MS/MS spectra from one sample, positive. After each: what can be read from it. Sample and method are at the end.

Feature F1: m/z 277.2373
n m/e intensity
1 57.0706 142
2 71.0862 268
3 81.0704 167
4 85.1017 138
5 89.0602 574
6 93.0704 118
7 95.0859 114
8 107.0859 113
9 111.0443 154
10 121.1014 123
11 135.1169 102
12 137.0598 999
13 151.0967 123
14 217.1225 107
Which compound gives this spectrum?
C15H33O4+; most likely C15H32O4 as [M+H]+. No structure assigned. Estimated probability 0.97. RT 591 s.
Peak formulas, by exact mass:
- 57.0706: C4H9+
- 71.0862: C5H11+
- 81.0704: C6H9+ (loss of C9H24O4)
- 85.1017: C6H13+ (loss of C9H20O4)
- 93.0704: C7H9+ (loss of C8H24O4)
- 95.0859: C7H11+ (loss of C8H22O4)
- 107.0859: C8H11+ (loss of C7H22O4)
- 121.1014: C9H13+ (loss of C6H20O4)
- 135.1169: C10H15+ (loss of C5H18O4)
- 151.0967: C6H15O4+ (loss of C9H18)
Structure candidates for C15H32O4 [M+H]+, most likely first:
- 2-[2-(2-nonoxyethoxy)ethoxy]ethanol, CCCCCCCCCOCCOCCOCCO 44%
- none of these 56%

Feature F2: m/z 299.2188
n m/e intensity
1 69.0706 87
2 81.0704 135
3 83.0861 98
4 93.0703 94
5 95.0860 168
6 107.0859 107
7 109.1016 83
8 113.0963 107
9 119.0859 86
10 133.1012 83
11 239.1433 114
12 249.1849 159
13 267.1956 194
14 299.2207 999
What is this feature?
C15H32NaO4+; most likely C15H32O4 as [M+Na]+. No structure assigned. This ion alone may not settle the call. Estimated probability 0.91. RT 592 s.
Peak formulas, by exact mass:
- 69.0706: C5H9+
- 81.0704: C6H9+
- 83.0861: C6H11+
- 93.0703: C7H9+
- 95.0860: C7H11+
- 107.0859: C8H11+ (loss of C7H21NaO4)
- 109.1016: C8H13+ (loss of C7H19NaO4)
- 113.0963: C7H13O+ (loss of C8H19NaO3)
- 119.0859: C9H11+ (loss of C6H21NaO4)
- 133.1012: C10H13+ (loss of C5H19NaO4)
- 299.2207: C15H32NaO4+ precursor

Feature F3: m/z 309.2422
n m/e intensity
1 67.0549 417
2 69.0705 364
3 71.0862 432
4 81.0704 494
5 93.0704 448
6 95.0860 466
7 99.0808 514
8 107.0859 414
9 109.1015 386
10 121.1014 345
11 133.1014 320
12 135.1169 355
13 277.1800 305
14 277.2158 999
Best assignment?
Composition C19H33O3+; not identified further. Likely class: Fatty Acyls. Estimated probability 1.00. RT 594 s.
Peak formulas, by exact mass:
- 67.0549: C5H7+
- 69.0705: C5H9+
- 71.0862: C5H11+
- 81.0704: C6H9+
- 93.0704: C7H9+
- 95.0860: C7H11+
- 99.0808: C6H11O+
- 107.0859: C8H11+
- 109.1015: C8H13+
- 121.1014: C9H13+ (loss of C10H20O3)
- 133.1014: C10H13+ (loss of C9H20O3)
- 135.1169: C10H15+ (loss of C9H18O3)

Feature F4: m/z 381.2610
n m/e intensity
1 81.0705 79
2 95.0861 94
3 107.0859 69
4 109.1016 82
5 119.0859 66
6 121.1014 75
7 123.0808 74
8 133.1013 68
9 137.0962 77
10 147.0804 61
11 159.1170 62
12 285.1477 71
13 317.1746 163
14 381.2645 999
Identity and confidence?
Tentative composition C20H38NaO5+. This ion alone may not settle the call. Estimated probability 0.89. RT 595 s.
Peak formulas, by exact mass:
- 81.0705: C6H9+
- 95.0861: C7H11+
- 107.0859: C8H11+
- 109.1016: C8H13+
- 119.0859: C9H11+
- 121.1014: C9H13+
- 123.0808: C8H11O+
- 133.1013: C10H13+
- 137.0962: C9H13O+
- 147.0804: C10H11O+
- 159.1170: C12H15+
- 381.2645: C20H38NaO5+ precursor

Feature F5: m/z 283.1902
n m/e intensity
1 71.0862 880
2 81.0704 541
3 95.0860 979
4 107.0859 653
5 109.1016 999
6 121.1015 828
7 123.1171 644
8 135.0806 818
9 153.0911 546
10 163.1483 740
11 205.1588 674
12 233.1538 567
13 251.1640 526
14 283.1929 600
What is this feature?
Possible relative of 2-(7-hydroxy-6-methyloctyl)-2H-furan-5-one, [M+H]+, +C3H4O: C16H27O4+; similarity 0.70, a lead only. Formula candidates: C16H27O4+ (score 0.77, explains 78%). If right, neutral C16H26O4, [M+H]+. Under C16H27O4+: assigned ions: 251.1640 C15H23O3+, 233.1538 C15H21O2+, 205.1588 C14H21O+, 163.1483 C12H19+, 153.0911 C9H13O2+, 135.0806 C9H11O+, 123.1171 C9H15+, 121.1015 C9H13+, 109.1016 C8H13+, 107.0859 C8H11+, 95.0860 C7H11+, 81.0704 C6H9+, 71.0862 C5H11+. Losses from the precursor: CH4O to 251.1640. RT 595 s.

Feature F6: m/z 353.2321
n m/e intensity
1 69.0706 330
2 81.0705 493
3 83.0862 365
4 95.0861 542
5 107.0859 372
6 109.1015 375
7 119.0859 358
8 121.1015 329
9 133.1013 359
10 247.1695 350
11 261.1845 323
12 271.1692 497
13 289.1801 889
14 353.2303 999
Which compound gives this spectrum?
Low-mass fragments fit 133.1013 C10H13+, 121.1015 C9H13+, 119.0859 C9H11+, 109.1015 C8H13+, 107.0859 C8H11+, 95.0861 C7H11+, 83.0862 C6H11+, 81.0705 C6H9+, 69.0706 C5H9+. RT 596 s.

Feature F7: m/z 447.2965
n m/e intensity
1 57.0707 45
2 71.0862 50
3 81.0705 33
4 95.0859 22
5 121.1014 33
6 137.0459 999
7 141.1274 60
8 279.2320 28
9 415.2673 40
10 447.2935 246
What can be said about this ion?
Formula candidates: C24H39N4O4+ (score 0.39, explains 83%). Low-mass fragments fit 141.1274 C9H17O+, 137.0459 C5H5N4O+, 71.0862 C5H11+. RT 596 s.

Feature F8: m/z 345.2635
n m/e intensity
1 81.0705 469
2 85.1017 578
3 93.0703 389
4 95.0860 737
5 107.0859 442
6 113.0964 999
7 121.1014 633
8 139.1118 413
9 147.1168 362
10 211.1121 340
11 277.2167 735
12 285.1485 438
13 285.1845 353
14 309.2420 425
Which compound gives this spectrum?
Tentatively the lipid FA 18:1;O3 methyl ester (C19H36O5, [M+H]+). Estimated probability 0.51. RT 597 s.
Peak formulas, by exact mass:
- 81.0705: C6H9+
- 85.1017: C6H13+
- 93.0703: C7H9+
- 95.0860: C7H11+
- 107.0859: C8H11+
- 113.0964: C7H13O+
- 121.1014: C9H13+
- 139.1118: C9H15O+
- 147.1168: C11H15+ (loss of C8H22O5)
- 277.2167: C18H29O2+ (loss of CH8O3)

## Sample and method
Source given for the study: environmental samples
Sample metadata: extract: PPL solid-phase extraction; material: algae extract 45% in marine DOM; method: laboratory 7
Project: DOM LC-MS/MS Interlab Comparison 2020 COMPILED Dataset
